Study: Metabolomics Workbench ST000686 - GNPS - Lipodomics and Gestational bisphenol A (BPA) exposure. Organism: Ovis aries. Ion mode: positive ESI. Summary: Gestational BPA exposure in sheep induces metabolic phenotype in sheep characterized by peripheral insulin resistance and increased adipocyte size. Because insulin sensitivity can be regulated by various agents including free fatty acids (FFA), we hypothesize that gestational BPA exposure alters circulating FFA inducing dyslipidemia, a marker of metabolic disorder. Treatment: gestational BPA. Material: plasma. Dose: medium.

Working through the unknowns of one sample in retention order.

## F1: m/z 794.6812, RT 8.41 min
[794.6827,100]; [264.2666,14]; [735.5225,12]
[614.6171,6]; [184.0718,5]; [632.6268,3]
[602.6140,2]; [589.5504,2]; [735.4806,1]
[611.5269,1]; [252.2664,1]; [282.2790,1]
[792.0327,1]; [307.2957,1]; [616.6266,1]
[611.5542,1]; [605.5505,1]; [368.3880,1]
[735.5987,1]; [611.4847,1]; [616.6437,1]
Precursor loses C6H10O5 to 632.6268, C6H12O6 to 614.6171. No confident formula. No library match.

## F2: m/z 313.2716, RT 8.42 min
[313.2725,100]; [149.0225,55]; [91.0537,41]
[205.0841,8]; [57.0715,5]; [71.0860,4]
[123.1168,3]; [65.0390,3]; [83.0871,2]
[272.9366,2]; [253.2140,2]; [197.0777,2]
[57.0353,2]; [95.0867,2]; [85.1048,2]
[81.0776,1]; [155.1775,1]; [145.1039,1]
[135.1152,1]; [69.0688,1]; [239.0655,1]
Ion formula probably C19H37O3+. A better scan would help confirm this.

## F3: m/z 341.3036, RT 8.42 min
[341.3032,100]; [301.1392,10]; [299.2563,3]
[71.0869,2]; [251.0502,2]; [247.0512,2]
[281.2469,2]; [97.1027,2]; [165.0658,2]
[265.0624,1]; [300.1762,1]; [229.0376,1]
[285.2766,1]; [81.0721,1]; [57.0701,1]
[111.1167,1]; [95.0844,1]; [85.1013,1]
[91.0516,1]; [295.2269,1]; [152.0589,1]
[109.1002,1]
Ion formula probably C21H41O3+. Possibly formed in the source.

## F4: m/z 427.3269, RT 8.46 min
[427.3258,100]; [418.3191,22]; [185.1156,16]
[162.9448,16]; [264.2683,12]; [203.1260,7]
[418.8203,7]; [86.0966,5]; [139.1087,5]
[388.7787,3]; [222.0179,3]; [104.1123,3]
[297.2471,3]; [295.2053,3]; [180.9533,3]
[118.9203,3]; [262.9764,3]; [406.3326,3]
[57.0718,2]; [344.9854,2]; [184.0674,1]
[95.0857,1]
Fragments with one fitting formula: 95.0857 C7H11+, 86.0966 C5H12N+. Possible markers: 86.0966 (leucine or isoleucine immonium). No confident formula. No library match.

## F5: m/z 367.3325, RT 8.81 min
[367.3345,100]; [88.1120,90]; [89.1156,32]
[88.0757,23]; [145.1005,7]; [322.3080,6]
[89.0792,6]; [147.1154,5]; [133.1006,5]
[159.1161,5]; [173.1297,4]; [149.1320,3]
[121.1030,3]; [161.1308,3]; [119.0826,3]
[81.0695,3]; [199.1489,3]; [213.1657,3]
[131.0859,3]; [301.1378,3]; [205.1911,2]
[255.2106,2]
Fragments with one fitting formula: 159.1161 C12H15+, 147.1154 C11H15+, 145.1005 C11H13+, 133.1006 C10H13+, 88.1120 C5H14N+, 88.0757 C4H10NO+. No confident formula. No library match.

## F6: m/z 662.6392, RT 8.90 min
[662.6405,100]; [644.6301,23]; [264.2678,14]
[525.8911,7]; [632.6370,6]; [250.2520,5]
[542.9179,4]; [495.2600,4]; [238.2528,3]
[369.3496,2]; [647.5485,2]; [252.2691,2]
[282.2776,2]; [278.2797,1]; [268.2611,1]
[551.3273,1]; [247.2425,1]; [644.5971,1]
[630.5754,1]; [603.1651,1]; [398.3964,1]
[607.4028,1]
Precursor loses H2O to 644.6301. No confident formula. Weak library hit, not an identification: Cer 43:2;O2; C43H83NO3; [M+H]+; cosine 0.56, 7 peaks.

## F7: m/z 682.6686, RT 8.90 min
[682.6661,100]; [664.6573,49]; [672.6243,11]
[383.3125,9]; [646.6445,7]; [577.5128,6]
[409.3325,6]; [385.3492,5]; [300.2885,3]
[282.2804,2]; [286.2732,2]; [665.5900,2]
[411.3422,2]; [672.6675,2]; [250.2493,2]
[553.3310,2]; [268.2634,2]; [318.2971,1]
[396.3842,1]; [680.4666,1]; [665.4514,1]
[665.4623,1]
Ion C43H88NO4+, likely [M+H]+ of C43H87NO4; structure open.
Fragment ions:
  286.2732 C17H36NO2+
  300.2885 C18H38NO2+
  646.6445 C43H84NO2+ (loss of 2 H2O)
  664.6573 C43H86NO3+ (loss of H2O)
  682.6661 precursor

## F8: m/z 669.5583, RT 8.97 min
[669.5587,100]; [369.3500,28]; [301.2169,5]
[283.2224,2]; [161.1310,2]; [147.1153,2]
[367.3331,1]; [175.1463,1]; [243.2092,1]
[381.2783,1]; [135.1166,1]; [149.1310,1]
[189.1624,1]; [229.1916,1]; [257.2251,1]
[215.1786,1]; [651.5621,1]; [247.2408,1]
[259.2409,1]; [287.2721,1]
[M+H]+ of C47H72O2; a weak lead is CC(C=CC1=C(C)CCCC1(C)C)=CC=CC(C)=CC(=O)OC1CCC2(C)C(=CCC3C2CCC2(C)C(C(C)CCCC(C)C)CCC32)C1 or something close to it.
Fragment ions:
  147.1153 C11H15+
  161.1310 C12H17+
  243.2092 C18H27+
  301.2169 C20H29O2+
  367.3331 C27H43+
  369.3500 C27H45+
  669.5587 precursor
Candidates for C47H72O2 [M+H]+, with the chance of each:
  0.24 CC(C=CC1=C(C)CCCC1(C)C)=CC=CC(C)=CC(=O)OC1CCC2(C)C(=CCC3C2CCC2(C)C(C(C)CCCC(C)C)CCC32)C1
  0.11 CC(C=CC1=C(C)CCCC1(C)C)=CC=CC(C)=CC(=O)OC1CCC2(C)C(=CCC3C4CC(C(C)CCCC(C)C)CC4(C)CCC32)C1
  0.65 not listed
